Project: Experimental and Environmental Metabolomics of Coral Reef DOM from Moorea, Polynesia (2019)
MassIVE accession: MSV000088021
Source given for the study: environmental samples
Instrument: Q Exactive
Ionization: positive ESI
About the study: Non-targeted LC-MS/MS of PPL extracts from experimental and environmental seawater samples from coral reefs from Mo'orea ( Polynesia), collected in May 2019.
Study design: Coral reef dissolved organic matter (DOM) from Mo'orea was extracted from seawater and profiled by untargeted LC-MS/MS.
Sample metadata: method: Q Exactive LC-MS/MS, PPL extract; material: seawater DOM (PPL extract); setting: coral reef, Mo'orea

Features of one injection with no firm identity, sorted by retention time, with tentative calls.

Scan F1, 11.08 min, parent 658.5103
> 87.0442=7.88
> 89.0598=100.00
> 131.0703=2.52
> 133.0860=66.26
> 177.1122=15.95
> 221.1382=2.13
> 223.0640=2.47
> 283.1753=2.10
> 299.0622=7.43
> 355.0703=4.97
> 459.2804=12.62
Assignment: Ion C33H72NO11+, likely [M+NH4]+ of C33H68O11; structure open. Likely class: Organooxygen compounds.
Possible structures for C33H68O11 [M+NH4]+ (probability): C13-Alcohol-10-ethoxylate, CCCCCCCCCCCCCOCCOCCOCCOCCOCCOCCOCCOCCOCCOCCO (0.23); CCCCCCCCCCCC(C)OCCOCCOCCOCCOCCOCCOCCOCCOCCOCCO (0.20); CC(C)CCCCCCCCCCOCCOCCOCCOCCOCCOCCOCCOCCOCCOCCO (0.05); none of these (0.52)
Assigned peaks: m/z 459.2804 C20H43O11+; m/z 177.1122 C8H17O4+; m/z 133.0860 C6H13O3+; m/z 89.0598 C4H9O2+; m/z 87.0442 C4H7O2+

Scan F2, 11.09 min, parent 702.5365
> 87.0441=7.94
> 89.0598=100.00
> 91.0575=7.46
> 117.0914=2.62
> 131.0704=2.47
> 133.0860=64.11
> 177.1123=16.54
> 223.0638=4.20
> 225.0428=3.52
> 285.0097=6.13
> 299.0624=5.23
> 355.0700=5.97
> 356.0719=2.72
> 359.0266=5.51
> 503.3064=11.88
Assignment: Tentative composition C35H76NO12+.
Possible structures for C35H72O12 [M+NH4]+ (probability): CCCCCCCCCCCCCOCCOCCOCCOCCOCCOCCOCCOCCOCCOCCOCCO (0.41); none of these (0.59)
Assigned peaks: m/z 503.3064 C22H47O12+; m/z 177.1123 C8H17O4+; m/z 133.0860 C6H13O3+; m/z 89.0598 C4H9O2+; m/z 87.0441 C4H7O2+

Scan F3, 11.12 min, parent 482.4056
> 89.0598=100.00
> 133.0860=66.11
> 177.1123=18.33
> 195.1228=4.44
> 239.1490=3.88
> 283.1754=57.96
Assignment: Ion C25H56NO7+, likely [M+NH4]+ of C25H52O7; structure open. Likely class: Organooxygen compounds.
Possible structures for C25H52O7 [M+NH4]+ (probability): CCCCCCCCCCCCCOCCOCCOCCOCCOCCOCCO (0.27); CCCCCCCCCCCC(C)OCCOCCOCCOCCOCCOCCO (in silico) (0.08); none of these (0.65)
Assigned peaks: m/z 283.1754 C12H27O7+; m/z 195.1228 C8H19O5+

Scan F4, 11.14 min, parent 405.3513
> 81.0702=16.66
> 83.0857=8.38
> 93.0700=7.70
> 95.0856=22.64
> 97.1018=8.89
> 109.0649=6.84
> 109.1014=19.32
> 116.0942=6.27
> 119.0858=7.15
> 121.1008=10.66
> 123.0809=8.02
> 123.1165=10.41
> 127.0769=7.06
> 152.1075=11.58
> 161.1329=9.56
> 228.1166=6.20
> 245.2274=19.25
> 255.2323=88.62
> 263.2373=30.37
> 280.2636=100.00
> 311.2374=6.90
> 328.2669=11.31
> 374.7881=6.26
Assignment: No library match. No confident formula. By mass alone: 161.1329 C12H17+, 152.1075 C9H14NO+, 123.1165 C9H15+, 123.0809 C8H11O+, 121.1008 C9H13+, 119.0858 C9H11+, 109.1014 C8H13+, 109.0649 C7H9O+, 97.1018 C7H13+, 95.0856 C7H11+, 93.0700 C7H9+, 83.0857 C6H11+, 81.0702 C6H9+.

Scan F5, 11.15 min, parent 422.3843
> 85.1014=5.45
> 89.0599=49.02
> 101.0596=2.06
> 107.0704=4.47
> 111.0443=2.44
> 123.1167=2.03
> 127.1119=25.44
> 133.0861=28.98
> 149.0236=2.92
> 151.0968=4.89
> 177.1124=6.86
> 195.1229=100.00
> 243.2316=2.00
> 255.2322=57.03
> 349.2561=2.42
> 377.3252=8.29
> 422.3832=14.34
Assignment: Tentatively 2-[2-[2-(2-pentadecoxyethoxy)ethoxy]ethoxy]ethanol, CCCCCCCCCCCCCCCOCCOCCOCCOCCO or a related isomer (C23H48O5, [M+NH4]+).
Possible structures for C23H48O5 [M+NH4]+ (probability): 2-[2-[2-(2-pentadecoxyethoxy)ethoxy]ethoxy]ethanol, CCCCCCCCCCCCCCCOCCOCCOCCOCCO (0.52); CC(C)CCCC(C)CCCC(C)CCOCCOCCOCCOCCO (0.05); none of these (0.43)
Assigned peaks: m/z 422.3832 C23H52NO5+ (precursor); m/z 377.3252 C21H45O5+ (C2H7N lost); m/z 195.1229 C8H19O5+; m/z 151.0968 C6H15O4+; m/z 127.1119 C8H15O+; m/z 107.0704 C4H11O3+; m/z 85.1014 C6H13+

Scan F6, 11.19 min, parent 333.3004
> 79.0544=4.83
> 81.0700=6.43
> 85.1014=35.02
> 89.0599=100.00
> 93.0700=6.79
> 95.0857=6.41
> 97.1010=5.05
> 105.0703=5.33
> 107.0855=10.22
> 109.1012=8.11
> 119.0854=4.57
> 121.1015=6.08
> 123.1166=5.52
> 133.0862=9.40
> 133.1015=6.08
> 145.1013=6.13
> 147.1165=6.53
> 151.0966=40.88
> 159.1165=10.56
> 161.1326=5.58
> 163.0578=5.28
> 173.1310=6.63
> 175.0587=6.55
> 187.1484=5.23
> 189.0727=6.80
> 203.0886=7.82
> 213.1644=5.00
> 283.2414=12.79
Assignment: Tentatively 2-[2-(2-tridecoxyethoxy)ethoxy]ethanol, CCCCCCCCCCCCCOCCOCCOCCO or a related isomer (C19H40O4, [M+H]+). Likely class: Organooxygen compounds.
Possible structures for C19H40O4 [M+H]+ (probability): 2-[2-(2-tridecoxyethoxy)ethoxy]ethanol, CCCCCCCCCCCCCOCCOCCOCCO (0.18); none of these (0.82)
Assigned peaks: m/z 161.1326 C12H17+; m/z 151.0966 C6H15O4+; m/z 147.1165 C11H15+; m/z 133.1015 C10H13+; m/z 123.1166 C9H15+; m/z 121.1015 C9H13+; m/z 119.0854 C9H11+; m/z 109.1012 C8H13+; m/z 107.0855 C8H11+; m/z 105.0703 C8H9+; m/z 97.1010 C7H13+; m/z 95.0857 C7H11+; m/z 93.0700 C7H9+; m/z 85.1014 C6H13+; m/z 81.0700 C6H9+; m/z 79.0544 C6H7+

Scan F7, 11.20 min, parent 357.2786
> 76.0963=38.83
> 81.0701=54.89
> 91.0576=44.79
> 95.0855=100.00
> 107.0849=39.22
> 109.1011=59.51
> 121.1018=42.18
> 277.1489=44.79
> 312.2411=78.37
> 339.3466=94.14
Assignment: Tentative composition C24H37O2+.

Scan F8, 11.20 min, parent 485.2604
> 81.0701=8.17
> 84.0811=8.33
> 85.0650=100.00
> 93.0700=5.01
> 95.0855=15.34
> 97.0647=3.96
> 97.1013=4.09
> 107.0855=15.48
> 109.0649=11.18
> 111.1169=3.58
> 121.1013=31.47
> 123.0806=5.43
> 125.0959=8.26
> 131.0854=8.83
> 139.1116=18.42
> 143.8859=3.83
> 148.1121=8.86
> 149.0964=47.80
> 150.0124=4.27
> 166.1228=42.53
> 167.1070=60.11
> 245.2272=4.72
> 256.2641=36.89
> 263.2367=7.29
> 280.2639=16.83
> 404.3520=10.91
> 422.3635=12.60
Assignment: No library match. Ranked ion formulas (unconfirmed): C22H37N4O8+, score 0.24. By mass alone: 167.1070 C10H15O2+, 166.1228 C10H16NO+, 149.0964 C10H13O+, 148.1121 C10H14N+, 139.1116 C9H15O+, 131.0854 C10H11+, 125.0959 C8H13O+, 123.0806 C8H11O+, 121.1013 C9H13+, 109.0649 C7H9O+, 107.0855 C8H11+, 95.0855 C7H11+, 93.0700 C7H9+, 85.0650 C5H9O+, 84.0811 C5H10N+, 81.0701 C6H9+.

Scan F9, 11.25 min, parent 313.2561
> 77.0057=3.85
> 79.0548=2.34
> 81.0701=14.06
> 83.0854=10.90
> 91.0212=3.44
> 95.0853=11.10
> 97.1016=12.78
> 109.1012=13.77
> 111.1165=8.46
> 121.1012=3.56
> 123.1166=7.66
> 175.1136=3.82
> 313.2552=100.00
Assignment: Tentative composition C19H37OS+.
Assigned peaks: m/z 313.2552 C19H37OS+ (precursor); m/z 123.1166 C9H15+; m/z 121.1012 C9H13+; m/z 111.1165 C8H15+; m/z 109.1012 C8H13+; m/z 97.1016 C7H13+; m/z 95.0853 C7H11+; m/z 91.0212 C3H7OS+; m/z 83.0854 C6H11+; m/z 81.0701 C6H9+; m/z 79.0548 C6H7+; m/z 77.0057 C2H5OS+

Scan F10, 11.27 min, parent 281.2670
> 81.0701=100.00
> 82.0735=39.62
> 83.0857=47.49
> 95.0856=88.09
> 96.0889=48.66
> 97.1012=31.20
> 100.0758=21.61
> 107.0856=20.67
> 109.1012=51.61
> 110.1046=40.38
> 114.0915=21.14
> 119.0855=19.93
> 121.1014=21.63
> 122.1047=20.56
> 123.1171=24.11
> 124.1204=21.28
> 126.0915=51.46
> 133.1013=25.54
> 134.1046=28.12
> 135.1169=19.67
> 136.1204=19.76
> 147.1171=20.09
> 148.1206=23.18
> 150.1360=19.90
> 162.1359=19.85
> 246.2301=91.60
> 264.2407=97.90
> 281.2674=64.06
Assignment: A weak lead: FA 18:2 amide, C18H33NO, [M+H]+. What was isolated is the M+1 isotope of that ion.

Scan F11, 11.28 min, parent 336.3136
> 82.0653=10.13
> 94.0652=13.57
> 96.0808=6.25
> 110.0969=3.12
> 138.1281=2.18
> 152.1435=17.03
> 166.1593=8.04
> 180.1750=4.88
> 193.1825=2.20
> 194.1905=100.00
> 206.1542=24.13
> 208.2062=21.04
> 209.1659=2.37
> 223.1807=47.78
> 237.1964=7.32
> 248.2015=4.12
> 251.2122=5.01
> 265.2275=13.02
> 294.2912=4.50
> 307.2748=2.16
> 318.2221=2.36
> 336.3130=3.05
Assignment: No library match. No confident formula. By mass alone: 96.0808 C6H10N+, 94.0652 C6H8N+, 82.0653 C5H8N+.

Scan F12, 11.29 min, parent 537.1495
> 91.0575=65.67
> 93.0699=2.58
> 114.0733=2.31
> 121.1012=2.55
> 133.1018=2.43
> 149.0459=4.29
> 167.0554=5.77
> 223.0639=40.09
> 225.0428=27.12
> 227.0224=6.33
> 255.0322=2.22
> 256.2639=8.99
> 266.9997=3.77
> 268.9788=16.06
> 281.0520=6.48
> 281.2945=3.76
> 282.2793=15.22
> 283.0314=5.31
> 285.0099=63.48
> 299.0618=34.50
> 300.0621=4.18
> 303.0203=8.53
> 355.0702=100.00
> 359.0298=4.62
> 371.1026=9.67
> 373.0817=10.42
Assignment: Reads as siloxane background ion.

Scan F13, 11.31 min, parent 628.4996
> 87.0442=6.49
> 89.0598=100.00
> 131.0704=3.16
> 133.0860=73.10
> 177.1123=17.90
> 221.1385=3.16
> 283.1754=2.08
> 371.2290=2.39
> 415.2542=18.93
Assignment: Tentatively CCCCCCCCCCCCCCOCCOCCOCCOCCOCCOCCOCCOCCOCCO or a related isomer (C32H66O10, [M+NH4]+).
Possible structures for C32H66O10 [M+NH4]+ (probability): CCCCCCCCCCCCCCOCCOCCOCCOCCOCCOCCOCCOCCOCCO (0.66); none of these (0.34)
Assigned peaks: m/z 415.2542 C18H39O10+; m/z 177.1123 C8H17O4+; m/z 133.0860 C6H13O3+; m/z 89.0598 C4H9O2+; m/z 87.0442 C4H7O2+

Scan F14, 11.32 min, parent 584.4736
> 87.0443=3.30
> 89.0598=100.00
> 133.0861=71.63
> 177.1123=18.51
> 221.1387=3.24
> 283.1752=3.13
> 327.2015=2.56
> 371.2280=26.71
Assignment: Tentatively CCCCCCCCCCCCCCOCCOCCOCCOCCOCCOCCOCCOCCO or a related isomer (C30H62O9, [M+NH4]+). Likely class: Organooxygen compounds.
Possible structures for C30H62O9 [M+NH4]+ (probability): CCCCCCCCCCCCCCOCCOCCOCCOCCOCCOCCOCCOCCO (0.60); none of these (0.40)
Assigned peaks: m/z 371.2280 C16H35O9+; m/z 177.1123 C8H17O4+; m/z 133.0861 C6H13O3+; m/z 89.0598 C4H9O2+

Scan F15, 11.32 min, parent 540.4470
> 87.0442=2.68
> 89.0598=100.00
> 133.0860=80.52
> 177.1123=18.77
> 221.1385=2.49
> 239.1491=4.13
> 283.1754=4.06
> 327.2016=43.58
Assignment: Tentatively CCCCCCCCCCCCCCOCCOCCOCCOCCOCCOCCOCCO or a related isomer (C28H58O8, [M+NH4]+).
Possible structures for C28H58O8 [M+NH4]+ (probability): CCCCCCCCCCCCCCOCCOCCOCCOCCOCCOCCOCCO (0.61); none of these (0.39)
Assigned peaks: m/z 327.2016 C14H31O8+; m/z 283.1754 C12H27O7+; m/z 239.1491 C10H23O6+

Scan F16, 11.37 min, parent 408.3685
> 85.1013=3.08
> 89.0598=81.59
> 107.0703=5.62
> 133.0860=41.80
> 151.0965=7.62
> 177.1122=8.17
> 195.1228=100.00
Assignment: Tentatively 2-[2-[2-(2-tetradecoxyethoxy)ethoxy]ethoxy]ethanol, CCCCCCCCCCCCCCOCCOCCOCCOCCO or a related isomer (C22H46O5, [M+NH4]+). Likely class: Organooxygen compounds.
Possible structures for C22H46O5 [M+NH4]+ (probability): 2-[2-[2-(2-tetradecoxyethoxy)ethoxy]ethoxy]ethanol, CCCCCCCCCCCCCCOCCOCCOCCOCCO (0.64); none of these (0.36)
Assigned peaks: m/z 195.1228 C8H19O5+; m/z 151.0965 C6H15O4+; m/z 107.0703 C4H11O3+

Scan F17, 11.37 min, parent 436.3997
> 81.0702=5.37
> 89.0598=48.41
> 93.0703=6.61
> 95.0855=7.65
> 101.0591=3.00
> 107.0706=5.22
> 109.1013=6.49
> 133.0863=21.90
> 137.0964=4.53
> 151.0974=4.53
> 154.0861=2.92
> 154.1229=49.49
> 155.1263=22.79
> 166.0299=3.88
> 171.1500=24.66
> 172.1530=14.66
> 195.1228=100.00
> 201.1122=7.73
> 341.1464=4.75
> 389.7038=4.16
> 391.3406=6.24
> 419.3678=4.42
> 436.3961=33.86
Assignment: Tentative composition C24H54NO5+.
Assigned peaks: m/z 436.3961 C24H54NO5+ (precursor); m/z 391.3406 C22H47O5+ (C2H7N lost); m/z 195.1228 C8H19O5+; m/z 154.1229 C9H16NO+; m/z 151.0974 C6H15O4+; m/z 137.0964 C9H13O+; m/z 109.1013 C8H13+; m/z 107.0706 C4H11O3+; m/z 95.0855 C7H11+; m/z 93.0703 C7H9+; m/z 81.0702 C6H9+

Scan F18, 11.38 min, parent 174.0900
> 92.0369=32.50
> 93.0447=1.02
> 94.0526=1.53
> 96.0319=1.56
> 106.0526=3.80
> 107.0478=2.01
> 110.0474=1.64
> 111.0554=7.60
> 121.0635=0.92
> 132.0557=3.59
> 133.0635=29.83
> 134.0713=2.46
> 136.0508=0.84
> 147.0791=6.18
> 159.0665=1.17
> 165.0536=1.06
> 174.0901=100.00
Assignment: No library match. No confident formula. Losses from the precursor: HCN to 147.0791. By mass alone: 134.0713 C7H8N3+, 132.0557 C7H6N3+.

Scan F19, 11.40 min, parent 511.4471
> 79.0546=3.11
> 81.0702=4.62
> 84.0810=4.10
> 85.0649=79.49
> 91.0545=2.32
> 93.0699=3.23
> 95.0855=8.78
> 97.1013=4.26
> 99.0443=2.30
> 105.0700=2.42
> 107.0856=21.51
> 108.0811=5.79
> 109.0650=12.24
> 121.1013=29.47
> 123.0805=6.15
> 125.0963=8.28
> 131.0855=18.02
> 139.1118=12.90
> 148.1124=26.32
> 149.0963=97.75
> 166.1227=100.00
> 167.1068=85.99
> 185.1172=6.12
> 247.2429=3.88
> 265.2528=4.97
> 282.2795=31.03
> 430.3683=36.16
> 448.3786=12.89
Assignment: Tentative composition C30H59N2O4+.
Assigned peaks: m/z 448.3786 C28H50NO3+ (C2H9NO lost); m/z 430.3683 C28H48NO2+ (C2H11NO2 lost); m/z 282.2795 C18H36NO+; m/z 265.2528 C18H33O+; m/z 185.1172 C10H17O3+; m/z 167.1068 C10H15O2+; m/z 166.1227 C10H16NO+; m/z 149.0963 C10H13O+; m/z 148.1124 C10H14N+; m/z 139.1118 C9H15O+; m/z 131.0855 C10H11+; m/z 125.0963 C8H13O+; m/z 123.0805 C8H11O+; m/z 121.1013 C9H13+; m/z 109.0650 C7H9O+; m/z 108.0811 C7H10N+; m/z 107.0856 C8H11+; m/z 97.1013 C7H13+; m/z 95.0855 C7H11+; m/z 85.0649 C5H9O+; m/z 84.0810 C5H10N+; m/z 81.0702 C6H9+
